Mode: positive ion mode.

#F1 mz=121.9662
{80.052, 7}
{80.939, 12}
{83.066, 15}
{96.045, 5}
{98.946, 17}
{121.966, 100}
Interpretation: Reads as inorganic or metal-containing ion. A better scan would help confirm this. Estimated probability 0.77. Observed at 501 s.

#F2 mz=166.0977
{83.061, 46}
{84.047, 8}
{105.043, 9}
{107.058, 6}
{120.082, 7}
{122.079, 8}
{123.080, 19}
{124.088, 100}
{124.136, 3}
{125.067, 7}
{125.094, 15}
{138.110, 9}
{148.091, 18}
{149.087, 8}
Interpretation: C8H12N3O+; most likely C8H11N3O as [M+H]+. No structure assigned. A better scan would help confirm this. Estimated probability 0.84. Observed at 486 s.
Peak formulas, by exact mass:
- m/z 83.061 C4H7N2+
- m/z 124.088 C6H10N3+
Structure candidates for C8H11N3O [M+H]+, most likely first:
- 8% N-(2,5-dimethylpyrimidin-4-yl)acetamide, CC(=O)Nc1nc(C)ncc1C (in silico)
- 4% CC(=O)Nc1cnc(C)nc1C (in silico)
- 3% CC(=O)Nc1nc(C)cnc1C (in silico)
- 85% other

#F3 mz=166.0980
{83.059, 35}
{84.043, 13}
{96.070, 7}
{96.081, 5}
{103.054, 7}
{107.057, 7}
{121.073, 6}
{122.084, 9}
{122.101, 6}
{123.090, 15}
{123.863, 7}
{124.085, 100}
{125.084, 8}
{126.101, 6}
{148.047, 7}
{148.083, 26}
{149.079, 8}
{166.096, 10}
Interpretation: Ion formula probably C8H12N3O+. A better scan would help confirm this. Much of the strong signal is not assigned to this ion. Observed at 487 s.

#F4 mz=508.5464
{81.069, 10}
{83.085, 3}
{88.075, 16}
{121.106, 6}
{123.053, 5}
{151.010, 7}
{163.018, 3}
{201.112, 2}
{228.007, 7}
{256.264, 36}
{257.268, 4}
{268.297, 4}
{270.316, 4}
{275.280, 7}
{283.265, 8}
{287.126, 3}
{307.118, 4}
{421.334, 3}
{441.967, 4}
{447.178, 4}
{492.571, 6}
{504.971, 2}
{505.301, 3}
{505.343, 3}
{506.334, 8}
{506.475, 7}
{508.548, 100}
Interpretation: Tentatively N-octadecylhexadecanamide, CCCCCCCCCCCCCCCCCCNC(=O)CCCCCCCCCCCCCCC or a related isomer (C34H69NO, [M+H]+). Observed at 456 s.

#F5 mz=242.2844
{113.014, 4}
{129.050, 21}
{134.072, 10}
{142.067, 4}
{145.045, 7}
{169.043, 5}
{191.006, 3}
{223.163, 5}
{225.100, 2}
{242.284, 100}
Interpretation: The ion is C16H36N+. Observed at 494 s.

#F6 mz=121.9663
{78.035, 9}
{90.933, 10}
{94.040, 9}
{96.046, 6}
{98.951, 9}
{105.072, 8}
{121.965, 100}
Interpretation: Reads as inorganic or metal-containing ion. A better scan would help confirm this. Estimated probability 0.73. Observed at 468 s.

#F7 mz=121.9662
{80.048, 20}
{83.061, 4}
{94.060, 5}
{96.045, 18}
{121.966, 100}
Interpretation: Reads as inorganic or metal-containing ion. A better scan would help confirm this. Estimated probability 0.75. Observed at 470 s.

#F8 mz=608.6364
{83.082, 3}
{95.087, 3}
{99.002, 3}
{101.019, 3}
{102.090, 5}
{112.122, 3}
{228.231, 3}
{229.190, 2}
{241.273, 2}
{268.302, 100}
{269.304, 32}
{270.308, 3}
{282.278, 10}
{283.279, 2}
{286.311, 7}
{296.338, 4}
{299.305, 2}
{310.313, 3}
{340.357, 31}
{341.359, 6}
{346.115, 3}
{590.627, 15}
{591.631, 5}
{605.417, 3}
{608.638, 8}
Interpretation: Ion formula probably C40H82NO2+. A better scan would help confirm this. Observed at 491 s.

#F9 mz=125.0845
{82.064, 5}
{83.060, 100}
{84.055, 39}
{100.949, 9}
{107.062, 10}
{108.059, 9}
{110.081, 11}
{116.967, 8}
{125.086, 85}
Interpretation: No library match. Formula: undetermined. Observed at 510 s.

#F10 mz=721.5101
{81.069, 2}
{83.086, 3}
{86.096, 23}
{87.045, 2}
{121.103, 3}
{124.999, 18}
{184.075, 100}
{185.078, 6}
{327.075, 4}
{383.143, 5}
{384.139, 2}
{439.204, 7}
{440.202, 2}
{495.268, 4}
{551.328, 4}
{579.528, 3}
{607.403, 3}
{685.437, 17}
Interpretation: Ion formula probably C44H70N2O4P+. This ion alone may not settle the call. Observed at 435 s.

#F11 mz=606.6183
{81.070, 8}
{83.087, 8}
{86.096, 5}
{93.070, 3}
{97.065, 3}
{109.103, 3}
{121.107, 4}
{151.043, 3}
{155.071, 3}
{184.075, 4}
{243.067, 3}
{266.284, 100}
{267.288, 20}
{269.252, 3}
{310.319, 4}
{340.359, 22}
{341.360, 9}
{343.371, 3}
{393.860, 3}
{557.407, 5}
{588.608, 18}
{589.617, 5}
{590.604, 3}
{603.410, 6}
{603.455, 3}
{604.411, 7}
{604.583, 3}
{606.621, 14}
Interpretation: C40H80NO2+; most likely C40H79NO2 as [M+H]+. No structure assigned. Estimated probability 0.83. Observed at 459 s.
Peak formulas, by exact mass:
- m/z 81.070 C6H9+
- m/z 86.096 C5H12N+
- m/z 266.284 C18H36N+
- m/z 588.608 C40H78NO+
- m/z 606.621 C40H80NO2+ (precursor)
Structure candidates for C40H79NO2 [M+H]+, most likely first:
- 30% N-[(E,2S,3R)-3-hydroxyoctadec-4-en-2-yl]docosanamide, CCCCCCCCCCCCCC=CC(O)C(C)NC(=O)CCCCCCCCCCCCCCCCCCCCC
- 70% other

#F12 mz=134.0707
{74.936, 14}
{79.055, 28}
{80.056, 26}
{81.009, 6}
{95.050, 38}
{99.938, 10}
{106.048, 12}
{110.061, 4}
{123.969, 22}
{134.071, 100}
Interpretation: The ion is C7H8N3+. A better scan would help confirm this. Observed at 470 s.

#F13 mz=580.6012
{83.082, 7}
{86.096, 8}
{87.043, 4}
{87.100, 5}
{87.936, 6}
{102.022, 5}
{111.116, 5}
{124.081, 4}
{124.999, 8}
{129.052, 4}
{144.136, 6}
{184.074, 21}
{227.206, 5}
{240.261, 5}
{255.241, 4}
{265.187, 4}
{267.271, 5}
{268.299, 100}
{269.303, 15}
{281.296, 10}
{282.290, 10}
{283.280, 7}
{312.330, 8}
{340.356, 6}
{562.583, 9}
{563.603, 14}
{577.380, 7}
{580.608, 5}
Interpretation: The ion is C38H78NO2+. A better scan would help confirm this. Observed at 456 s.

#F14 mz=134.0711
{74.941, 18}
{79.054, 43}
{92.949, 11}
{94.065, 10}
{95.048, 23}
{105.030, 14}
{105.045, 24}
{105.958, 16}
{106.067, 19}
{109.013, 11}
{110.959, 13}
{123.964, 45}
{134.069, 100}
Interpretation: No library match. Formula: undetermined. Small ions: 105.045 C6H5N2+, 79.054 C6H7+. Observed at 471 s.

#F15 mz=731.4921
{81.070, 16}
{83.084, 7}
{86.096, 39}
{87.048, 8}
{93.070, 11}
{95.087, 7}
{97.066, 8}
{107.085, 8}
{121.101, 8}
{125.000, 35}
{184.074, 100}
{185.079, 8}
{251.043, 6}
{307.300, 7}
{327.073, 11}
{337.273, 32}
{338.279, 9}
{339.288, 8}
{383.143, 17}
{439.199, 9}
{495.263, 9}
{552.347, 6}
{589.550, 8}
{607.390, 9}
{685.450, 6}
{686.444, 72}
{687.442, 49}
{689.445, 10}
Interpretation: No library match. Formula: undetermined. Small ions: 121.101 C9H13+, 93.070 C7H9+, 81.070 C6H9+. Observed at 432 s.

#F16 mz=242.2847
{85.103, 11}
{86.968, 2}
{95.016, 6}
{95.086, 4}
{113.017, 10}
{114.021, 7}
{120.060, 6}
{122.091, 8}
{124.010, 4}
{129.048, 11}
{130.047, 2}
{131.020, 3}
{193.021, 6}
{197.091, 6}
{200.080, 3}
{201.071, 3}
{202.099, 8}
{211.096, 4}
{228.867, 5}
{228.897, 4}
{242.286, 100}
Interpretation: Ion formula probably C16H36N+. A better scan would help confirm this. Observed at 462 s.

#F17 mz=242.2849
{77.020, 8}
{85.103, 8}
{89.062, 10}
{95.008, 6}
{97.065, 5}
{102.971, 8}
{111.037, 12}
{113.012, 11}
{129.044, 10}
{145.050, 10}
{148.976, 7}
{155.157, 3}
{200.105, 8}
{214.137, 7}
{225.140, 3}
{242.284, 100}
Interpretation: Ion formula probably C16H36N+. A better scan would help confirm this. Observed at 495 s.

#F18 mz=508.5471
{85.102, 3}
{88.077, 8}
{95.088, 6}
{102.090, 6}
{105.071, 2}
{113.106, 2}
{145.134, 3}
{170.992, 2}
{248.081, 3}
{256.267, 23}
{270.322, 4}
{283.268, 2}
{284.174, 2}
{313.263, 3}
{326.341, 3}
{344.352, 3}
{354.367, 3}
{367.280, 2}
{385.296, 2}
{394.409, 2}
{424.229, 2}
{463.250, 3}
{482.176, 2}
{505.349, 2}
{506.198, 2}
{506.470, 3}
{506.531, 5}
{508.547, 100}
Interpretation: Ion formula probably C34H70NO+. A better scan would help confirm this. Observed at 454 s.

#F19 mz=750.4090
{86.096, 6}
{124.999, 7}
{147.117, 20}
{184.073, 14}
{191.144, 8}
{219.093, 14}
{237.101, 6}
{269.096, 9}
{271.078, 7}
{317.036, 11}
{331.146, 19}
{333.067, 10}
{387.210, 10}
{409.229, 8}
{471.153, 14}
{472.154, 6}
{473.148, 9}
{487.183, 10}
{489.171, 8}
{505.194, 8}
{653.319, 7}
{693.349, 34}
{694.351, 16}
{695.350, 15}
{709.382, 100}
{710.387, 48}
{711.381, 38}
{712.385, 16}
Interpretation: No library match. Formula: undetermined. Small ions: 147.117 C11H15+, 86.096 C5H12N+. Observed at 478 s.

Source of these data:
MS platform: maXis
Preparation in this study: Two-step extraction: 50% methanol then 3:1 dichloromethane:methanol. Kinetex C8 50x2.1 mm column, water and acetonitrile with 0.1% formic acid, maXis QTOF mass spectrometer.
Sample: run type: pooled QC
Study: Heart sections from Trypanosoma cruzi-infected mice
